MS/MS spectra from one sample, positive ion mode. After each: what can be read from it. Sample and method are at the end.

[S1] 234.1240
- Large: 216.1132 [C12H14N3O+ loss of H2O]	234.1235 [C12H16N3O2+ precursor]
- Small: 113.9093
Assignment: Likely formula C12H15N3O2 ([M+H]+, ion C12H16N3O2+). This scan alone may not settle the call. Retention time: 135 s.

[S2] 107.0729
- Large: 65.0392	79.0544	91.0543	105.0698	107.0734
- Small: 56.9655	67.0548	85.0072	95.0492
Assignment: Fragments with one fitting formula: 91.0543 C7H7+, 79.0544 C6H7+. Often a marker: 91.0543 (benzyl or tropylium); isomers are possible. Retention time: 342 s.

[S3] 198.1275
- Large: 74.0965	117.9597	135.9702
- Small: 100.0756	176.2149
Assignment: The ion is C14H16N+. This scan alone may not settle the call. Much of the strong signal is not assigned to this ion. Retention time: 441 s.

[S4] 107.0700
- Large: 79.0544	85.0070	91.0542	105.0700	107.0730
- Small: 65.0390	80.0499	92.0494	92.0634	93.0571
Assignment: Unassigned. Retention time: 460 s.

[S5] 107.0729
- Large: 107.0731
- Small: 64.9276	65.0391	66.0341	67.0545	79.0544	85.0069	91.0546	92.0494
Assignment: Fragments with one fitting formula: 92.0494 C6H6N+, 91.0546 C7H7+, 79.0544 C6H7+, 67.0545 C5H7+, 66.0341 C4H4N+. Often a marker: 91.0546 (benzyl or tropylium); isomers are possible. Retention time: 489 s.

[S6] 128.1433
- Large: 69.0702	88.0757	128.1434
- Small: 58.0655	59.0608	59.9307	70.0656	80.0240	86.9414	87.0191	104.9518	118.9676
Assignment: Likely formula C8H17N ([M+H]+, ion C8H18N+). Retention time: 549 s.

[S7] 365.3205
- Large: 157.1014 [C12H13+]	159.1171 [C12H15+]	365.3203 [C27H41+ precursor]
- Small: 68.0863	95.0854 [C7H11+]	178.9348
Assignment: Tentative composition C27H41+. This scan alone may not settle the call. Retention time: 585 s.

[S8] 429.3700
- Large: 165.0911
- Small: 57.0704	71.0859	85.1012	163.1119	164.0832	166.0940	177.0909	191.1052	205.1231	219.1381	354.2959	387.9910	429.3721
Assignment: Candidate ion formulas, none certain: C27H50NaO2+ (score 0.10, explains 56%). Fragments with one fitting formula: 165.0911 C10H13O2+, 163.1119 C11H15O+, 71.0859 C5H11+. Retention time: 600 s.

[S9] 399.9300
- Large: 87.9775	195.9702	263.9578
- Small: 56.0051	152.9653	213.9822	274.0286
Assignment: Likely inorganic or metal-containing ion. Retention time: 708 s.

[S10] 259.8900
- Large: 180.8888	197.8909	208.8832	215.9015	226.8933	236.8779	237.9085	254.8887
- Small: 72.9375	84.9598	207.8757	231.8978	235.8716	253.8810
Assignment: Likely inorganic or metal-containing ion. Retention time: 722 s.

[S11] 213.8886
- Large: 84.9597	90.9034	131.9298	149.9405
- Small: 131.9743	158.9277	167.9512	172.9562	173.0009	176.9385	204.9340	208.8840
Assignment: Likely inorganic or metal-containing ion. Retention time: 723 s.

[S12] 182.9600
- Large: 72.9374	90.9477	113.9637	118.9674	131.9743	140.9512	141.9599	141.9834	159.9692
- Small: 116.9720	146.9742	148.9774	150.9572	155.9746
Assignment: Likely inorganic or metal-containing ion. Retention time: 725 s.

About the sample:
Organism: Rattus
Mass spectrometer: Q Exactive
Preparation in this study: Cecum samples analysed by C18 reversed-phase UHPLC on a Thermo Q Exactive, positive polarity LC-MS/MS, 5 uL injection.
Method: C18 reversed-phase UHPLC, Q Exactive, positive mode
Material: cecum
Project: SEED - Rat Cecum
Tags: SEED, CMI, rat, cecum
MassIVE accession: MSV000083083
